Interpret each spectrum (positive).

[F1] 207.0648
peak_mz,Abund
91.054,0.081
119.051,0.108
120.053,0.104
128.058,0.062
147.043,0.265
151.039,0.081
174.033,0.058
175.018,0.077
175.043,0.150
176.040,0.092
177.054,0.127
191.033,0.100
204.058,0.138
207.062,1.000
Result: Losses from the precursor: CH2O to 177.054, C2H4O2 to 147.043. Fragments with one fitting formula: 91.054 C7H7+. Commonly read as 91.054 (benzyl or tropylium), though other structures fit. RT = 2.9 min

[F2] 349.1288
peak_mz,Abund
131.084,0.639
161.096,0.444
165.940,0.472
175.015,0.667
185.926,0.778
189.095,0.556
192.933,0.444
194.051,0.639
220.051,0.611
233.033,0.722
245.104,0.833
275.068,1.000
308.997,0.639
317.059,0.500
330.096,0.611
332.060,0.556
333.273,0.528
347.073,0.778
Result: Tentative composition C18H21O7+. May be an in-source fragment. RT = 3.0 min

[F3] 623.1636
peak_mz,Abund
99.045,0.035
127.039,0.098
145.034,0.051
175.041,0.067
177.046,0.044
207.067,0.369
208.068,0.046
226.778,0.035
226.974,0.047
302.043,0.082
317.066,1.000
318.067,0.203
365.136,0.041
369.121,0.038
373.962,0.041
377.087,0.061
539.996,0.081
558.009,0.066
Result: C28H31O16+; most likely C28H30O16 as [M+H]+. No structure assigned. This scan alone may not settle the call. (p = 0.76). RT = 3.0 min

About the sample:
Sample origin: Citrus sinensis
Acquired on: maXis 4G
Preparation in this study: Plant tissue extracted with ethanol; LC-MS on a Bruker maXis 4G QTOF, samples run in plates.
Strain: Hamlin
Health: Sick
Genotype: rootstock: Swingle
Hlb disease rating: 3
Material: Leaf
Data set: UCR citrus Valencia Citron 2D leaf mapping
